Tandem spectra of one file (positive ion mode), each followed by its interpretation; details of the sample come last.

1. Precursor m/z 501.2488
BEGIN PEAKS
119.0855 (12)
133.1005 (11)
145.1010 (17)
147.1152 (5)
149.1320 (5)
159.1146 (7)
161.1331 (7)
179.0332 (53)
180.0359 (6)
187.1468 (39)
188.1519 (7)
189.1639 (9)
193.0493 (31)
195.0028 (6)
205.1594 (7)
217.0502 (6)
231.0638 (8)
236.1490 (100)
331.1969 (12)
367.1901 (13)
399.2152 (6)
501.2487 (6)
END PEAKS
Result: Main product ions: 187.1468 C14H19+, 179.0332 C9H7O4+. Ion C28H37O8+, likely [M+H]+ of C28H36O8; structure open. Confidence 0.73. Elutes at 4.8 min.

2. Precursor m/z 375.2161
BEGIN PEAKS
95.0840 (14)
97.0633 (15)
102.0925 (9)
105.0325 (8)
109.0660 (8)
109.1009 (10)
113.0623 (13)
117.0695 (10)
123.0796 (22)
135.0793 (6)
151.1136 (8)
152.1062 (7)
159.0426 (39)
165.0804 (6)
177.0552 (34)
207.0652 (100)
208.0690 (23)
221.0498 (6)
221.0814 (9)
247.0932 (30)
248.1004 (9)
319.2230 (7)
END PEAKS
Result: Low-mass fragments fit 117.0695 C9H9+, 109.1009 C8H13+. Elutes at 4.9 min.

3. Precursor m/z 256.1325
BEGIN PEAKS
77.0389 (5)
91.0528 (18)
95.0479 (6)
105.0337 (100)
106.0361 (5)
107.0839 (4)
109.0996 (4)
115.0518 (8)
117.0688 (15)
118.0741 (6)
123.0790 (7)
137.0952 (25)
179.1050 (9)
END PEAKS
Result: Ion formula probably C16H18NO2+. This ion alone may not settle the call. Confidence 0.88. Elutes at 5.0 min.

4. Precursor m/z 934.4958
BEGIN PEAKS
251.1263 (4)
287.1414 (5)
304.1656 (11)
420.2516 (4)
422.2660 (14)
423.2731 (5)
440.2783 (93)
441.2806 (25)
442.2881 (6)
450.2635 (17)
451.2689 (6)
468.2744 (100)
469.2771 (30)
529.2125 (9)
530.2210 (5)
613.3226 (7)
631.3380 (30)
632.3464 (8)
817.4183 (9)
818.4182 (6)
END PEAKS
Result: Ion formula probably C52H72NO14+. This ion alone may not settle the call. Confidence 0.75. Elutes at 5.0 min.

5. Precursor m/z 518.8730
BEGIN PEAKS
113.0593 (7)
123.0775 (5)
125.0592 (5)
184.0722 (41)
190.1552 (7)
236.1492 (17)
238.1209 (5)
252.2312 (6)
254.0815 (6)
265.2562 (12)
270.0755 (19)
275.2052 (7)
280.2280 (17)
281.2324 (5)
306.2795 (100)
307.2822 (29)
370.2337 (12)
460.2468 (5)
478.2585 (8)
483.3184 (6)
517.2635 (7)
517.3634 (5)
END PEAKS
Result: Low-mass fragments fit 125.0592 C7H9O2+, 113.0593 C6H9O2+. Elutes at 5.0 min.

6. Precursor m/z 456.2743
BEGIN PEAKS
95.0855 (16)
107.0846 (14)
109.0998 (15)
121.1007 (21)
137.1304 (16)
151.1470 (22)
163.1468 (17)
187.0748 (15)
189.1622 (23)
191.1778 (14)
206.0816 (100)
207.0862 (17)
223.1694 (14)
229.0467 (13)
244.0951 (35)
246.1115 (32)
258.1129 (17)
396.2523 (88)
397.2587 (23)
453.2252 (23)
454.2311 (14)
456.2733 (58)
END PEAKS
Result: Precursor loses C2H4O2 to 396.2523. Fragment formulas: 396.2523 C25H34NO3+, 244.0951 C14H14NO3+. Ion C27H38NO5+, likely [M+H]+ of C27H37NO5; structure open. Confidence 0.88. Elutes at 5.1 min.

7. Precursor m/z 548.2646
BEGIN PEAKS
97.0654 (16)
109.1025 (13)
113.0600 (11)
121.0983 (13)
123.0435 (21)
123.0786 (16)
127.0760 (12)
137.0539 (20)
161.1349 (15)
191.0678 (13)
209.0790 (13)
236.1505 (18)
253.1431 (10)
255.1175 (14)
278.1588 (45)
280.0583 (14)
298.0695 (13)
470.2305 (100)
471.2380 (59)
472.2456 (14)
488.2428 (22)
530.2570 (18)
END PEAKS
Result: Precursor loses C2H4O2 to 488.2428. Low-mass fragments fit 113.0600 C6H9O2+. Elutes at 5.1 min.

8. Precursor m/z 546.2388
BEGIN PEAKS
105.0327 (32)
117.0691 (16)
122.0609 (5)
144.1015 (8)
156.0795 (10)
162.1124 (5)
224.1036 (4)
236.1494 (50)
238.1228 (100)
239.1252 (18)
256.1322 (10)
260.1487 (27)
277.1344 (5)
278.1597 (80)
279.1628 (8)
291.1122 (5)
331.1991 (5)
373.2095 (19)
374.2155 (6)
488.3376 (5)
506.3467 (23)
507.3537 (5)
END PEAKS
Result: Ion formula C34H32N3O4+; adduct and structure open. A better scan would help confirm this. Elutes at 5.1 min.

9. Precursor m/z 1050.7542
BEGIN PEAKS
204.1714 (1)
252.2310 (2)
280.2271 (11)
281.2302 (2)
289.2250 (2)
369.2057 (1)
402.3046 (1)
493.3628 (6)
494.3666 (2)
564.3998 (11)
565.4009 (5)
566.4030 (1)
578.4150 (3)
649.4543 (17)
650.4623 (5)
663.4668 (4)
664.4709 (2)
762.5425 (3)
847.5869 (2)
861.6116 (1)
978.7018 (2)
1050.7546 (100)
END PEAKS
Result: Ion C54H100N9O11+, likely [M+H]+ of C54H99N9O11; structure open. Likely class: Peptidomimetics. Confidence 0.75. Elutes at 5.1 min.
Candidates for C54H99N9O11 [M+H]+, with the chance of each: Emericellipsin A, CCCCCCCCC(C)C(=O)N1CCC(C)C1C(=O)NC(CC(C)CC(O)CC(=O)CC)C(=O)NC(C)C(=O)NC(C)(C)C(=O)NC(C(=O)NC(C)(CC)C(=O)NCCC(=O)NC(C)CNCCO)C(C)CC, p=43%; not listed, p=57%

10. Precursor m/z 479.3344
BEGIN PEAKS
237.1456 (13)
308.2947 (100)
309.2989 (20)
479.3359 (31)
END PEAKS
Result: Ion formula probably C26H48NaO6+. A better scan would help confirm this. Elutes at 5.1 min.

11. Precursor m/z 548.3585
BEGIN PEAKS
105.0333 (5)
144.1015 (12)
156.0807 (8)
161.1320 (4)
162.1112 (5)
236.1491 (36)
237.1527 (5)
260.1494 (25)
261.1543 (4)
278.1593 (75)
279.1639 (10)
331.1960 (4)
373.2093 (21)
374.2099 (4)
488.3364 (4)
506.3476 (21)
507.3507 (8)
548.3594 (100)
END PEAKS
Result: Precursor loses C2H2O to 506.3476. Low-mass fragments fit 161.1320 C12H17+, 156.0807 C11H10N+, 144.1015 C7H14NO2+. Elutes at 5.1 min.

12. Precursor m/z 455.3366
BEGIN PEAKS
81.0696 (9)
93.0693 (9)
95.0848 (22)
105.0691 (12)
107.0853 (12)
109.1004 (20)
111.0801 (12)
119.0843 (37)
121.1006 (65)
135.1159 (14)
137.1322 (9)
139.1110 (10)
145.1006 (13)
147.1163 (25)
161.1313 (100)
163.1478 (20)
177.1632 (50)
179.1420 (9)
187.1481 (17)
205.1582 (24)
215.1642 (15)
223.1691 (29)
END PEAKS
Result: Ion formula probably C26H47O6+. This ion alone may not settle the call. Confidence 0.65. Elutes at 5.2 min.

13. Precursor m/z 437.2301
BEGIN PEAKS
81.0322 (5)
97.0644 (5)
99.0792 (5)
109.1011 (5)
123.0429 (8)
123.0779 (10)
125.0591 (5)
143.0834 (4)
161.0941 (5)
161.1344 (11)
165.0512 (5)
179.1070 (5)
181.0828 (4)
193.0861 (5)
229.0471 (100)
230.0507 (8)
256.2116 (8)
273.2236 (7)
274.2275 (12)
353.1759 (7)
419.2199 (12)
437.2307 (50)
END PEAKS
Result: Ion formula probably C25H34NaO5+. Confidence 0.79. Elutes at 5.3 min.

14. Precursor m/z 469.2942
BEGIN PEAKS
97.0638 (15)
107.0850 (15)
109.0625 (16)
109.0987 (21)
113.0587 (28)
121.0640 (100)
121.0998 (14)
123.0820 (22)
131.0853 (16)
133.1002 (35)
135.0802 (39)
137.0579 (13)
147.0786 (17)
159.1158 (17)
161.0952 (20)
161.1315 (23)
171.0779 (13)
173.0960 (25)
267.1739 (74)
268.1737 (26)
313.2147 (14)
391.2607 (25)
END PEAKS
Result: Ion formula probably C29H41O5+. Likely class: Steroids and steroid derivatives. Confidence 0.89. Elutes at 5.4 min.
Candidates, with the chance of each: Minabeolide 5, CC(=O)OCC12CCC3C(CCC4=CC(=O)C=CC43C)C1CCC2C(C)C1CCC(C)C(=O)O1 as [M+H]+, p=14%; COCC1C(=O)OC2CC1(C)OCC2C1CCC2C3CC=C4CC=CC(=O)C4(C)C3CCC12C as [M+H]+, p=4%; Hydrocortisone cypionate, CC12CCC(=O)C=C1CCC1C2C(O)CC2(C)C1CCC2(O)C(=O)COC(=O)CCC1CCCC1 as [M+H-H2O]+, p=4%; not listed, p=78%

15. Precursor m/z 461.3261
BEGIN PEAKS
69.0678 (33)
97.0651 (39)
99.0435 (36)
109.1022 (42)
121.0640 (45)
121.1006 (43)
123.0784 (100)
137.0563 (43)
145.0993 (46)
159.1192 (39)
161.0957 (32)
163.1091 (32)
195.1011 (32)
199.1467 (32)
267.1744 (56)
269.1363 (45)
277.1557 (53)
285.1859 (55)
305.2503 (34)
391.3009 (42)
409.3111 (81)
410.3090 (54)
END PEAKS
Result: Assigned ions: 269.1363 C14H21O5+, 121.1006 C9H13+, 121.0640 C8H9O+. Ion formula probably C28H45O5+. Elutes at 5.5 min.

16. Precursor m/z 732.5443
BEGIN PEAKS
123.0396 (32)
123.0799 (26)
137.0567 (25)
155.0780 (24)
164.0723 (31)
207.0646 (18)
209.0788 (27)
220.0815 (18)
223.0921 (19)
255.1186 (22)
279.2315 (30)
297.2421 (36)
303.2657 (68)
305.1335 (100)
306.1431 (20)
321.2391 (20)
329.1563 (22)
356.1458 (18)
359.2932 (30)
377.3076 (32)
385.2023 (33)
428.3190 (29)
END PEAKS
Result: Low-mass fragments fit 123.0799 C8H11O+. Elutes at 5.6 min.

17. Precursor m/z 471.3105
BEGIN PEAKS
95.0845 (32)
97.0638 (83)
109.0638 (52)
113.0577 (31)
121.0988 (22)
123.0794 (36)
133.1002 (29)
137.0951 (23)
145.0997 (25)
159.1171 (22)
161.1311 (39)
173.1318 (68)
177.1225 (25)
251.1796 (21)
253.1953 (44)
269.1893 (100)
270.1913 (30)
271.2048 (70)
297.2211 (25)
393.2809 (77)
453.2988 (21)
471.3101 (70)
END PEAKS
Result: Precursor loses H2O to 453.2988. Main product ions: 269.1893 C19H25O+, 97.0638 C6H9O+. Ion formula probably C29H43O5+. Confidence 0.86. Elutes at 5.7 min.
Candidates for C29H42O5 [M+H]+, with the chance of each: minabeolide 8, CC(=O)OC1CC2(C)C(C(C)C3CCC(C)C(=O)O3)CCC2C2CCC3=CC(=O)CCC3(C)C12, p=14%; CC(=O)OC1CCC2(C)C(=CCC3C2CCC2(C)C3CC3OC4(CC(C)CO4)C(=O)C(C)C32)C1, p=5%; CC(=O)OCC12CCC3C(CCC4=CC(=O)CCC43C)C1CCC2C(C)C1CCC(C)C(=O)O1, p=4%; not listed, p=77%

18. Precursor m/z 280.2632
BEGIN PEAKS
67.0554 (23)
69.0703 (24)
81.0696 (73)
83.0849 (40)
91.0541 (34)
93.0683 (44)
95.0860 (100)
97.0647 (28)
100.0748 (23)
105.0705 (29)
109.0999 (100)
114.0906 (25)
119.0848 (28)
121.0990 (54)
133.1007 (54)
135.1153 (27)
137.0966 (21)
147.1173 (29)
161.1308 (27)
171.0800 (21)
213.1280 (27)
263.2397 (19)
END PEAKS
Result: Probably FA 18:2 amide, C18H33NO, as [M+H]+. A better scan would help confirm this. Confidence 0.73. Elutes at 5.7 min.

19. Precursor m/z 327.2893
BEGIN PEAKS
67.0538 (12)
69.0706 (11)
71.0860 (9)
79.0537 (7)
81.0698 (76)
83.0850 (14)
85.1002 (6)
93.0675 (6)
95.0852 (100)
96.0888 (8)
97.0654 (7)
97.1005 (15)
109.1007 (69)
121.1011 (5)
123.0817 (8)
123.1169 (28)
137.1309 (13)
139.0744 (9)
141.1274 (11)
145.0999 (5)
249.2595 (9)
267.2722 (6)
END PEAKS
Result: Main product ions: 95.0852 C7H11+, 81.0698 C6H9+. A weak lead: MG 17:0, C20H40O4, [M+H-H2O]+. Confidence 0.58. Elutes at 5.8 min.

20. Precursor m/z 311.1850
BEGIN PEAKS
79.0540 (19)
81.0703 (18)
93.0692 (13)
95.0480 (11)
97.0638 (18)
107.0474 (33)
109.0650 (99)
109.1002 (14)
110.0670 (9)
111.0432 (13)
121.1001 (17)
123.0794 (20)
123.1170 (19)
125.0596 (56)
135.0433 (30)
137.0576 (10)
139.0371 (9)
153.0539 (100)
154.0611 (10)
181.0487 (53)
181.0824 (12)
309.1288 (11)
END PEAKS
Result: Ion C17H27O5+, likely [M+H]+ of C17H26O5; structure open. Confidence 0.81. Elutes at 6.0 min.
Candidates for C17H26O5 [M+H]+, with the chance of each: CC(C)COC(=O)C1=C(C(=O)OCC(C)C)C2(C)CCC1O2, p=10%; dibutyl 3-oxatricyclo[3.2.1.02,4]octane-6,7-dicarboxylate, CCCCOC(=O)C1C2CC(C3OC23)C1C(=O)OCCCC, p=5%; not listed, p=85%

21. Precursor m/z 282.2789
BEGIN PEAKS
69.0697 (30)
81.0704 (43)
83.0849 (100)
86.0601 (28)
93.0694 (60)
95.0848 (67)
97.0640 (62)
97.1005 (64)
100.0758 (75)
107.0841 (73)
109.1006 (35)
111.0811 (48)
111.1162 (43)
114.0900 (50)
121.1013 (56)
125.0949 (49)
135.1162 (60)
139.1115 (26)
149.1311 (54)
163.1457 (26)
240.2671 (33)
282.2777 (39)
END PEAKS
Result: Precursor loses C2H2O to 240.2671. A weak lead: FA 18:1 amide, C18H35NO, [M+H]+. Confidence 0.51. Elutes at 6.0 min.

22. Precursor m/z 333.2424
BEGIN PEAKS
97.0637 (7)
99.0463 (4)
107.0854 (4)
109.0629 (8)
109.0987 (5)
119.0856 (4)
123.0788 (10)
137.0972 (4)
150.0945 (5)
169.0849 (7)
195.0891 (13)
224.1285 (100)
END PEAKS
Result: Fragments: 169.0849 C9H13O3+, 119.0856 C9H11+, 107.0854 C8H11+, 97.0637 C6H9O+. Ion formula probably C21H33O3+. Much of the strong signal is not assigned to this ion. Elutes at 6.0 min.

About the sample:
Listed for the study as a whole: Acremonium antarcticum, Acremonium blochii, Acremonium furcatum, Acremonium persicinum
MS platform: impact HD
Preparation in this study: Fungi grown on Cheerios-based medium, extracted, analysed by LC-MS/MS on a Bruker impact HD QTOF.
Study design: Fungal isolates from a culture collection were grown on a Cheerios-based medium and profiled by LC-MS/MS for molecular networking. The runs include many fungal isolates, medium-only Cheerios controls, blanks and pooled QC.
Medium: Cheerios-based medium
Method: LC-MS/MS, Bruker impact HD
Data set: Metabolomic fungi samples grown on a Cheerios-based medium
